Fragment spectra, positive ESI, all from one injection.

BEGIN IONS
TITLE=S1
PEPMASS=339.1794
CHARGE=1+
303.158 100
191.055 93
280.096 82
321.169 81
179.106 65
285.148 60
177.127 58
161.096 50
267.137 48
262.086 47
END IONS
Neutral losses: H2O to 321.169, 2 H2O to 303.158, 3 H2O to 285.148, C6H10O5 to 177.127. C18H27O6+; most likely C18H26O6 as [M+H]+. No structure assigned. RT = 232 s

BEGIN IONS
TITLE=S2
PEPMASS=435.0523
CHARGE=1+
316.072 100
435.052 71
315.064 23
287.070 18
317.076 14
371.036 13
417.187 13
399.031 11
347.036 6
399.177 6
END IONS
Neutral losses: 2 H2O to 399.031, CH2O2 + H2O to 371.036. Ion formula probably C23H15O7S+. This ion alone may not settle the call. RT = 233 s

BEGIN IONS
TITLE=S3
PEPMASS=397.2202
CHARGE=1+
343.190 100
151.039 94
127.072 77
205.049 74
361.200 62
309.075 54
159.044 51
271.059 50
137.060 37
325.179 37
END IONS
Neutral losses: 2 H2O to 361.200, 3 H2O to 343.190. The ion is C21H33O7+. This scan alone may not settle the call. RT = 222 s

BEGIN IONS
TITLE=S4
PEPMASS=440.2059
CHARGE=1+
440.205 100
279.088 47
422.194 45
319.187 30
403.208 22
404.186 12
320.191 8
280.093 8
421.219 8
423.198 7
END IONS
Neutral losses: H2O to 422.194, 2 H2O to 404.186. Ion formula probably C25H30NO6+. RT = 223 s

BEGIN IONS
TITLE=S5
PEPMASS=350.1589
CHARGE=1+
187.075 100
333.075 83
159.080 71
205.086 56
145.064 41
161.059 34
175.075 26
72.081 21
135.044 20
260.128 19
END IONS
C18H24NO6+; most likely C18H23NO6 as [M+H]+. No structure assigned. Likely class: Carboxylic acids and derivatives. RT = 226 s

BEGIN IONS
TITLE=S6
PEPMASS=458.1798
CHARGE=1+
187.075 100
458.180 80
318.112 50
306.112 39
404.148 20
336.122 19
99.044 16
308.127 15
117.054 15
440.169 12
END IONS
Neutral losses: H2O to 440.169, 3 H2O to 404.148. C24H28NO8+; most likely C24H27NO8 as [M+H]+. No structure assigned. RT = 226 s

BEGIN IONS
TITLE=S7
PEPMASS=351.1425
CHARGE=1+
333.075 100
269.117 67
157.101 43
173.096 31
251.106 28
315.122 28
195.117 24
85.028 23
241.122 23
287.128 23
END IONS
Neutral losses: 2 H2O to 315.122. C18H23O7+; most likely C18H22O7 as [M+H]+. No structure assigned. RT = 217 s

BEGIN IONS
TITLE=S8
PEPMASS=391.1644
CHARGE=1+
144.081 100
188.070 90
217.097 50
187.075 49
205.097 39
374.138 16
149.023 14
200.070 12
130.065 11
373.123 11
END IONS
Neutral losses: NH3 to 374.138. Fragment formulas: 217.097 C12H13N2O2+, 188.070 C11H10NO2+, 144.081 C10H10N+. C23H23N2O4+; most likely C23H22N2O4 as [M+H]+. No structure assigned. RT = 221 s

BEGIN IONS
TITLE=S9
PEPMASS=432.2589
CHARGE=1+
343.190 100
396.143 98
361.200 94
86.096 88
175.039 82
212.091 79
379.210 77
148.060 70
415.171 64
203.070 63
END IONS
Ion formula probably C21H38NO8+. This ion alone may not settle the call. RT = 231 s

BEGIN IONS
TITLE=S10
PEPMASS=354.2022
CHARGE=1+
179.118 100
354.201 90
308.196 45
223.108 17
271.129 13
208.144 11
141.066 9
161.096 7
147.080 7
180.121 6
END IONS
Neutral losses: CH2O2 to 308.196, C6H10O4 to 208.144. Low-mass fragments fit 141.066 C6H9N2O2+. Ranked ion formulas (unconfirmed): C17H28N3O5+ 0.52. The first would be C17H27N3O5 as [M+H]+. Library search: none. RT = 216 s

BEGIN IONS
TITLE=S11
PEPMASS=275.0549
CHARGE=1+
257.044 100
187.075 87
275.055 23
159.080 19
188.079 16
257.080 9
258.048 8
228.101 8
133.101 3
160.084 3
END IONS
Neutral losses: H2O to 257.044. Ion formula probably C14H11O6+. RT = 224 s

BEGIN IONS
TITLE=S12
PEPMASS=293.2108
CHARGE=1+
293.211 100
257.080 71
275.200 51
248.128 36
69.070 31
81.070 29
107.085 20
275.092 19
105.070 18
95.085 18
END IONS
Neutral losses: H2O to 275.200. Low-mass fragments fit 107.085 C8H11+, 105.070 C8H9+, 95.085 C7H11+, 81.070 C6H9+, 69.070 C5H9+. Formula: undetermined. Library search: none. RT = 220 s

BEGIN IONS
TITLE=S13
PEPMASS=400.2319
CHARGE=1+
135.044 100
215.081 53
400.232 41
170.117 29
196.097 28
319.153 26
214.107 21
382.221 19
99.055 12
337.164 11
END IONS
Neutral losses: H2O to 382.221. The ion is C20H34NO7+. This scan alone may not settle the call. RT = 225 s

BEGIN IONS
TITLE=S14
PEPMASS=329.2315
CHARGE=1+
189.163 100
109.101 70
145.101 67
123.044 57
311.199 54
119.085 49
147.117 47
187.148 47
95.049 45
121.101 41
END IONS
Ion formula probably C18H33O5+. This scan alone may not settle the call. RT = 232 s

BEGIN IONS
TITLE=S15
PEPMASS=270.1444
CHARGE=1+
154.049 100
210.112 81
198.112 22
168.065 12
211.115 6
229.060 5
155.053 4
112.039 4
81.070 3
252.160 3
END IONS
Ion formula probably C12H20N3O4+. This spectrum alone may not be enough to confirm it. RT = 219 s

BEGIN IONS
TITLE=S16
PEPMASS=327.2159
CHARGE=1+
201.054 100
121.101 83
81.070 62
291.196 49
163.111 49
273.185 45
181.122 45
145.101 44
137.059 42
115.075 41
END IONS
Neutral losses: 2 H2O to 291.196, 3 H2O to 273.185. Ion formula probably C18H31O5+. RT = 219 s

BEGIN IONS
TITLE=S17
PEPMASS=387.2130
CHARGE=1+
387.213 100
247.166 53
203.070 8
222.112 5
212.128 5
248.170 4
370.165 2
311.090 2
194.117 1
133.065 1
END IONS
C21H32NaO5+; most likely C21H32O5 as [M+Na]+. No structure assigned. This scan alone may not settle the call. RT = 231 s

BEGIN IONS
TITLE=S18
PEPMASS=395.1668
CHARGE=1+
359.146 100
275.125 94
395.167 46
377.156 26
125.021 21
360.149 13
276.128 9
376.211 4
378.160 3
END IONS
Neutral losses: H2O to 377.156, 2 H2O to 359.146. C18H28NaO8+; most likely C18H28O8 as [M+Na]+. No structure assigned. RT = 215 s

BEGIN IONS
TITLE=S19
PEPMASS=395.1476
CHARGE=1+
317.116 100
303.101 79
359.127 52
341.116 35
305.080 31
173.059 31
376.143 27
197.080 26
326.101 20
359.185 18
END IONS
Neutral losses: 2 H2O to 359.127, 3 H2O to 341.116. Ion formula probably C23H23O6+. RT = 227 s.
Chance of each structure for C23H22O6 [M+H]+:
- Acetosellin, CC=CC=CC=Cc1cc(O)c2c3c1C1=C(COC(CO)C1)C(=O)C3(C)OC2=O 0.14
- COC1=CC(=O)c2c(cc(CC=CCO)c(C(O)c3ccccc3)c2OC)C1=O 0.08
- other 0.78

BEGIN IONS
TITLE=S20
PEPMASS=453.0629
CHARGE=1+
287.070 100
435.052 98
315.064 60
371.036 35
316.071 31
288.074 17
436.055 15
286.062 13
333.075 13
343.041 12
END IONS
Neutral losses: H2O to 435.052. C23H17O8S+; most likely C23H16O8S as [M+H]+. No structure assigned. RT = 233 s

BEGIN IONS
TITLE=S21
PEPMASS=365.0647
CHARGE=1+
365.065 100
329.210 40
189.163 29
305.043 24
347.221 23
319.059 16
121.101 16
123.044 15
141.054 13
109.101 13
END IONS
Neutral losses: CH2O2 to 319.059, C2H4O2 to 305.043. C20H13O7+; most likely C20H12O7 as [M+H]+. No structure assigned. RT = 231 s

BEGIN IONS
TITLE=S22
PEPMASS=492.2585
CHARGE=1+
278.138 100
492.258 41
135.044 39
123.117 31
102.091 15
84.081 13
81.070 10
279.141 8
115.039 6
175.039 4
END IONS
Low-mass fragments fit 123.117 C9H15+, 115.039 C5H7O3+, 102.091 C5H12NO+, 84.081 C5H10N+, 81.070 C6H9+. Ranked ion formulas (unconfirmed): C26H38NO8+ 0.86. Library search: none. RT = 227 s

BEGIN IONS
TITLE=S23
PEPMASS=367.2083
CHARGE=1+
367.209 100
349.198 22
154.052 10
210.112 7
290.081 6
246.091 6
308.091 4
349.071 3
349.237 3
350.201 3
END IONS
Neutral losses: H2O to 349.198. Ion formula probably C18H32NaO6+. RT = 217 s

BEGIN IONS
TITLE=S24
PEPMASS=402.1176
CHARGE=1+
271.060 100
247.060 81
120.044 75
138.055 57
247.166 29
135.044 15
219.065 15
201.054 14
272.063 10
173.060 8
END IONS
Main product ions: 271.060 C15H11O5+, 247.060 C13H11O5+, 219.065 C12H11O4+, 135.044 C8H7O2+. Ion formula probably C20H20NO8+. RT = 227 s

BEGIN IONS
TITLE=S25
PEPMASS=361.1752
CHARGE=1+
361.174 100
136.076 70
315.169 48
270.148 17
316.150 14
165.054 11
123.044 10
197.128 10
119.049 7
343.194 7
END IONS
Neutral losses: CH2O2 to 315.169. Ion formula probably C19H25N2O5+. RT = 224 s

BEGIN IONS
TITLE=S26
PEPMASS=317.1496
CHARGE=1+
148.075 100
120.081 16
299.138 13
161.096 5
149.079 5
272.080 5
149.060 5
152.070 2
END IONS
Neutral losses: H2O to 299.138. Main product ions: 299.138 C17H19N2O3+, 161.096 C11H13O+, 148.075 C9H10NO+, 120.081 C8H10N+. Ion formula probably C17H21N2O4+. RT = 231 s

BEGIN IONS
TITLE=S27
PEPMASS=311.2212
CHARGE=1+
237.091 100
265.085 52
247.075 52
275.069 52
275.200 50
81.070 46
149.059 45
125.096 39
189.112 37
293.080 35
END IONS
Neutral losses: 2 H2O to 275.200. Ion formula probably C18H31O4+. RT = 220 s

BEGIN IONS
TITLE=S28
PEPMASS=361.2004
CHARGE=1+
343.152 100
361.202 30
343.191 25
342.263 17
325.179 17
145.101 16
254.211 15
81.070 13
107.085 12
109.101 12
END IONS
Neutral losses: H2O to 343.191, 2 H2O to 325.179. C21H29O5+; most likely C21H28O5 as [M+H]+. No structure assigned. RT = 218 s

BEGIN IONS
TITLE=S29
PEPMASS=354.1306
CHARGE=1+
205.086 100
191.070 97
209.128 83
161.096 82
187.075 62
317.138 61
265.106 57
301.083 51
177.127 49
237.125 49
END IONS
Reads as calcium adduct ion (CaC11H26N2O8+). RT = 225 s

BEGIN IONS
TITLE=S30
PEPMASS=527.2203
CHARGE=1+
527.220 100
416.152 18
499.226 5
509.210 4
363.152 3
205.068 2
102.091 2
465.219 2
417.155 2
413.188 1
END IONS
Neutral losses: H2O to 509.210, CO to 499.226. Fragments: 499.226 C21H36N2NaO10+, 416.152 C16H27NNaO10+. Ion formula probably C22H36N2NaO11+. RT = 220 s

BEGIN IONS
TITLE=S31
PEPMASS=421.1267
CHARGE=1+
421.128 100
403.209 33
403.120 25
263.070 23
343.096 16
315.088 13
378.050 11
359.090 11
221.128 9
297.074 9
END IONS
Formula: undetermined. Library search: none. RT = 217 s

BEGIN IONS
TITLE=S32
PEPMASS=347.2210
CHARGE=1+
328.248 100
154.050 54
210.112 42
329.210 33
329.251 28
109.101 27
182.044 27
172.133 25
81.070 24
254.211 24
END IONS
Neutral losses: H2O to 329.210. C21H31O4+; most likely C21H30O4 as [M+H]+. No structure assigned. RT = 218 s

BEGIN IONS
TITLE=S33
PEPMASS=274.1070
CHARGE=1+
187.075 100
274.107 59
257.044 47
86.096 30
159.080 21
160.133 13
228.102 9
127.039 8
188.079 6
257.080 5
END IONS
Main product ions: 257.080 C15H13O4+, 228.102 C14H14NO2+, 187.075 C12H11O2+, 159.080 C11H11O+, 127.039 C6H7O3+. Ion formula probably C15H16NO4+. RT = 225 s

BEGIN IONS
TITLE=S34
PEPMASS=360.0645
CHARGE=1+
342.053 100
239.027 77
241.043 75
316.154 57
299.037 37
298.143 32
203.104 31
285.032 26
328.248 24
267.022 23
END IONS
Neutral losses: H2O to 342.053, C2H5NO2 to 285.032. C16H14N3O5S+; most likely C16H13N3O5S as [M+H]+. No structure assigned. RT = 216 s.
Chance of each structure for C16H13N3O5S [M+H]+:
- Indolokine A8, O=C(O)CNC(=O)C1=NC(C(=O)O)=C(c2c[nH]c3ccccc23)SC1 0.38
- other 0.62

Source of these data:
Organism or sample type: Alternaria
MS platform: Q Exactive
Preparation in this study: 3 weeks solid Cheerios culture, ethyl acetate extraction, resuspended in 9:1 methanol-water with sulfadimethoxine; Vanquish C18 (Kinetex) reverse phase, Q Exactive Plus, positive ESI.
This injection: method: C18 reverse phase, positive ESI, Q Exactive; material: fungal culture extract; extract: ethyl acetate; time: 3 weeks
Title: Chemical and Genetic Fungal Diversity
